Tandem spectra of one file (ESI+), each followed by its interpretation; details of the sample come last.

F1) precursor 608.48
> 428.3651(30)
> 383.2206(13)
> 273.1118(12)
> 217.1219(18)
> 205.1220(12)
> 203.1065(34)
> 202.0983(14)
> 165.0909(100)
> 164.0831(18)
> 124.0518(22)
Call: Not annotated. Retention 11.0 min.

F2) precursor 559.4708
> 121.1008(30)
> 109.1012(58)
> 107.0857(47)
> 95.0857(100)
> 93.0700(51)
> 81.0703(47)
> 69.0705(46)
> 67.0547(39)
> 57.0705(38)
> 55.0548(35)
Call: By mass alone: 109.1012 C8H13+, 107.0857 C8H11+, 95.0857 C7H11+, 93.0700 C7H9+, 81.0703 C6H9+, 69.0705 C5H9+, 67.0547 C5H7+, 57.0705 C4H9+, 55.0548 C4H7+. Retention 10.3 min.

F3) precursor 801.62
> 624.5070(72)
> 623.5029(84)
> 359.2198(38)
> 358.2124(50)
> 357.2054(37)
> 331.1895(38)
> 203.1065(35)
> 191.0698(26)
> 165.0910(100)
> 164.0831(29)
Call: Not annotated. Retention 10.9 min.

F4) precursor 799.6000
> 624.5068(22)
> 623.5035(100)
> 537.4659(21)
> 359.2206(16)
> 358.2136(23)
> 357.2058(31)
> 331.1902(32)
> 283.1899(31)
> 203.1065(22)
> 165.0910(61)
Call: No annotation. Retention 11.0 min.

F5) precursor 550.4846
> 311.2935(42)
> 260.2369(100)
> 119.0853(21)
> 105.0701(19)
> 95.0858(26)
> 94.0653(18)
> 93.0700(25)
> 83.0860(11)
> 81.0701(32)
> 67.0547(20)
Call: By mass alone: 119.0853 C9H11+, 105.0701 C8H9+, 95.0858 C7H11+, 94.0653 C6H8N+, 93.0700 C7H9+, 83.0860 C6H11+, 81.0701 C6H9+, 67.0547 C5H7+. Retention 8.9 min.

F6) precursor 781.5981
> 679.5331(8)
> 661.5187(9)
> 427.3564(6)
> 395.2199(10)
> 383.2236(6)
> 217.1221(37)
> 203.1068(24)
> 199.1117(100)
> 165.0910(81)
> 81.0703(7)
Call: By mass alone: 81.0703 C6H9+. Retention 9.7 min.

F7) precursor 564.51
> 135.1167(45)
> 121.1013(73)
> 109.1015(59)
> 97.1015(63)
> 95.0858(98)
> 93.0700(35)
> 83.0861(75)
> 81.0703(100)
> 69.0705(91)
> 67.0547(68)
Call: By mass alone: 135.1167 C10H15+, 109.1015 C8H13+, 97.1015 C7H13+, 95.0858 C7H11+, 93.0700 C7H9+, 83.0861 C6H11+, 81.0703 C6H9+, 69.0705 C5H9+, 67.0547 C5H7+. Retention 10.4 min.

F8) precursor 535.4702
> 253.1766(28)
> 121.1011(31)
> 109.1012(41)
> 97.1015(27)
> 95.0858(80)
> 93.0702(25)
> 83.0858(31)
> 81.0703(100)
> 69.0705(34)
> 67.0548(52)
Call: By mass alone: 109.1012 C8H13+, 97.1015 C7H13+, 95.0858 C7H11+, 93.0702 C7H9+, 83.0858 C6H11+, 81.0703 C6H9+, 69.0705 C5H9+, 67.0548 C5H7+. Retention 9.6 min.

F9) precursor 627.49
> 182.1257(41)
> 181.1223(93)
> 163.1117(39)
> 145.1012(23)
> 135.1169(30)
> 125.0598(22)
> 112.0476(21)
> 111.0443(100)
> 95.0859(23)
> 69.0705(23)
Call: By mass alone: 163.1117 C11H15O+, 145.1012 C11H13+, 135.1169 C10H15+, 125.0598 C7H9O2+, 111.0443 C6H7O2+, 95.0859 C7H11+, 69.0705 C5H9+. Retention 9.0 min.

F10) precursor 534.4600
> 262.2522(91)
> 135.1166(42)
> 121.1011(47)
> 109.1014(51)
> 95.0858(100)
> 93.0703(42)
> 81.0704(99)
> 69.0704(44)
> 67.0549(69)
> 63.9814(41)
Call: By mass alone: 135.1166 C10H15+, 109.1014 C8H13+, 95.0858 C7H11+, 93.0703 C7H9+, 81.0704 C6H9+, 69.0704 C5H9+, 67.0549 C5H7+. Retention 9.2 min.

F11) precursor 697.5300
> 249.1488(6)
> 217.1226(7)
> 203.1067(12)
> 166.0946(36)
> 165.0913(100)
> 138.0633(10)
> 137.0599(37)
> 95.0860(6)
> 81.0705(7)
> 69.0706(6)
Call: By mass alone: 95.0860 C7H11+, 81.0705 C6H9+, 69.0706 C5H9+. Retention 8.8 min.

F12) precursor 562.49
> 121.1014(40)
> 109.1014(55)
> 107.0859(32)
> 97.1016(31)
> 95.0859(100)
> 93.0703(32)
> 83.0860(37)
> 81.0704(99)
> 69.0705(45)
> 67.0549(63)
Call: Best ion formula, uncertain: C36H65O4+. What was isolated is the M+1 isotope of that ion. Retention 9.7 min.

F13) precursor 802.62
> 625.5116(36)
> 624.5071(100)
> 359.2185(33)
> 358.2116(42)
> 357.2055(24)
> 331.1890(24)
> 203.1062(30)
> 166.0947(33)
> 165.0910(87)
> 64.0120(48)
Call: Unassigned. Retention 10.9 min.

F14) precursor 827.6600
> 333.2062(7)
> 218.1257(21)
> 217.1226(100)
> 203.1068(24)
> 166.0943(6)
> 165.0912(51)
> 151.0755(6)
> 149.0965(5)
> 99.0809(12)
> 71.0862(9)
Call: By mass alone: 149.0965 C10H13O+, 99.0809 C6H11O+, 71.0862 C5H11+. Retention 9.8 min.

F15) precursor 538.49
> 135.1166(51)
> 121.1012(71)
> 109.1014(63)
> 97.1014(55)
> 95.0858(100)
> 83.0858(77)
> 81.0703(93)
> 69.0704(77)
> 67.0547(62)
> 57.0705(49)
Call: By mass alone: 135.1166 C10H15+, 109.1014 C8H13+, 97.1014 C7H13+, 95.0858 C7H11+, 83.0858 C6H11+, 81.0703 C6H9+, 69.0704 C5H9+, 67.0547 C5H7+, 57.0705 C4H9+. Retention 10.2 min.

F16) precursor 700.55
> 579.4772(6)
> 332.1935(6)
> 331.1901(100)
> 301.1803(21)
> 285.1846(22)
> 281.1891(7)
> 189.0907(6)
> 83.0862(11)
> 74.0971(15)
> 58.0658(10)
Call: By mass alone: 83.0862 C6H11+, 74.0971 C4H12N+. Retention 9.3 min.

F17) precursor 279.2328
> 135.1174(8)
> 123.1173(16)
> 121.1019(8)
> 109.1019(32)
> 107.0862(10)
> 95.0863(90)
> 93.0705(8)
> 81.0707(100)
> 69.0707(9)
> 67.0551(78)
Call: By mass alone: 135.1174 C10H15+, 123.1173 C9H15+, 109.1019 C8H13+, 107.0862 C8H11+, 95.0863 C7H11+, 93.0705 C7H9+. Retention 10.0 min.

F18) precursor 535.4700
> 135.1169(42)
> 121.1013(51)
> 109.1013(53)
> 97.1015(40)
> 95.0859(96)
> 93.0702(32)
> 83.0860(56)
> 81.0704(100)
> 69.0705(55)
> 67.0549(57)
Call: By mass alone: 135.1169 C10H15+, 109.1013 C8H13+, 97.1015 C7H13+, 95.0859 C7H11+, 93.0702 C7H9+, 83.0860 C6H11+, 81.0704 C6H9+, 69.0705 C5H9+, 67.0549 C5H7+. Retention 10.9 min.

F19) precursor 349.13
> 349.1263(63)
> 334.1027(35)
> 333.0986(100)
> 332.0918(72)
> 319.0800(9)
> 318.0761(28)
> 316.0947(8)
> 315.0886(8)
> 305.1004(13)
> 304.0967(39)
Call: Unassigned. Retention 8.7 min.

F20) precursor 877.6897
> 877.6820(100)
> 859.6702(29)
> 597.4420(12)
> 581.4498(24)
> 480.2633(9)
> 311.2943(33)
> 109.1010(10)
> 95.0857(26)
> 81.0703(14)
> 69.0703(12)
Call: By mass alone: 109.1010 C8H13+, 95.0857 C7H11+, 81.0703 C6H9+, 69.0703 C5H9+. Retention 10.8 min.

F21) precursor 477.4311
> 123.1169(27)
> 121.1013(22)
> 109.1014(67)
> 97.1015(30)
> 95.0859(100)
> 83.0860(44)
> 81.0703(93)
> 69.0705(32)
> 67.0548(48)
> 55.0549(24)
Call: By mass alone: 123.1169 C9H15+, 109.1014 C8H13+, 97.1015 C7H13+, 95.0859 C7H11+, 83.0860 C6H11+, 81.0703 C6H9+, 69.0705 C5H9+, 67.0548 C5H7+, 55.0549 C4H7+. Retention 9.2 min.

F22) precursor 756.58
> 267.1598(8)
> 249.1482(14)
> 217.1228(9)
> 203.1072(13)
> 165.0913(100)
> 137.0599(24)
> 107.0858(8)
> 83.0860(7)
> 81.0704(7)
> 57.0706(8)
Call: By mass alone: 107.0858 C8H11+, 83.0860 C6H11+, 81.0704 C6H9+, 57.0706 C4H9+. Retention 8.8 min.

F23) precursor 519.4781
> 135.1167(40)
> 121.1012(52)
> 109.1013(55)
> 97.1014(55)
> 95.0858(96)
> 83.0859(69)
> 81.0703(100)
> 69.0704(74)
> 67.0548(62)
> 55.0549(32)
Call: By mass alone: 135.1167 C10H15+, 109.1013 C8H13+, 97.1014 C7H13+, 95.0858 C7H11+, 83.0859 C6H11+, 81.0703 C6H9+, 69.0704 C5H9+, 67.0548 C5H7+, 55.0549 C4H7+. Retention 10.2 min.

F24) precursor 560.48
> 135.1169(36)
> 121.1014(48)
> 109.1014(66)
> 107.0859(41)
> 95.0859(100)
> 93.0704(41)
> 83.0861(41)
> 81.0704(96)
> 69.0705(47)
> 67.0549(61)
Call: By mass alone: 135.1169 C10H15+, 109.1014 C8H13+, 107.0859 C8H11+, 95.0859 C7H11+, 93.0704 C7H9+, 83.0861 C6H11+, 81.0704 C6H9+, 69.0705 C5H9+, 67.0549 C5H7+. Retention 9.3 min.

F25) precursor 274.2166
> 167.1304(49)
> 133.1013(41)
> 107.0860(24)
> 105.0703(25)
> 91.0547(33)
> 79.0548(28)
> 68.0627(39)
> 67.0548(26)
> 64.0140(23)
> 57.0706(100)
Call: By mass alone: 133.1013 C10H13+, 107.0860 C8H11+, 105.0703 C8H9+, 91.0547 C7H7+, 79.0548 C6H7+, 67.0548 C5H7+. Retention 9.1 min.

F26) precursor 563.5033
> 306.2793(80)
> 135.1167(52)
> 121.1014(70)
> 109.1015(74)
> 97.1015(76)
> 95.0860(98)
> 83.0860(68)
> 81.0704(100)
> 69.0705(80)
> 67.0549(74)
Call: By mass alone: 135.1167 C10H15+, 109.1015 C8H13+, 97.1015 C7H13+, 95.0860 C7H11+, 83.0860 C6H11+, 81.0704 C6H9+, 69.0705 C5H9+, 67.0549 C5H7+. Retention 10.4 min.

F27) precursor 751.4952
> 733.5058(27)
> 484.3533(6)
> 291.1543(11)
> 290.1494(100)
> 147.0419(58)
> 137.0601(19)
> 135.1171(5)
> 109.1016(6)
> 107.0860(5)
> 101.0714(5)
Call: By mass alone: 137.0601 C8H9O2+, 135.1171 C10H15+, 109.1016 C8H13+, 107.0860 C8H11+, 101.0714 C4H9N2O+. Retention 8.8 min.

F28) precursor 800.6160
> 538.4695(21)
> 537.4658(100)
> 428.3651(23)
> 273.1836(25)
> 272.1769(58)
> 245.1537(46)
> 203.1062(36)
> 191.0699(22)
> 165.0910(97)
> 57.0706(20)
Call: Unassigned. Retention 10.9 min.

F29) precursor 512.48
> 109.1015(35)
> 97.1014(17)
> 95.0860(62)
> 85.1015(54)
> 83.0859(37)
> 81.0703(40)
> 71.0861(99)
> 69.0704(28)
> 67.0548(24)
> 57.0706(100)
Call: By mass alone: 109.1015 C8H13+, 97.1014 C7H13+, 95.0860 C7H11+, 85.1015 C6H13+, 83.0859 C6H11+, 81.0703 C6H9+, 71.0861 C5H11+, 69.0704 C5H9+, 67.0548 C5H7+, 57.0706 C4H9+. Retention 10.3 min.

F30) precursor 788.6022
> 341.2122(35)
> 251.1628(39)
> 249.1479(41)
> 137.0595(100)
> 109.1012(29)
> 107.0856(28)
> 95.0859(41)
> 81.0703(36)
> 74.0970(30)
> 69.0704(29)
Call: By mass alone: 109.1012 C8H13+, 107.0856 C8H11+, 95.0859 C7H11+, 81.0703 C6H9+, 74.0970 C4H12N+, 69.0704 C5H9+. Retention 9.0 min.

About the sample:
Species: Euphorbiaceae
Mass spectrometer: Q-Exactive Plus
Preparation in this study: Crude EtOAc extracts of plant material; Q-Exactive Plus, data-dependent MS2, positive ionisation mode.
Material: plant crude extract
Method: Q-Exactive Plus, ddMS2, positive mode
Setting: New Caledonia
Extract: ethyl acetate
Study: New Caledonian Euphorbiaceae part1
Repository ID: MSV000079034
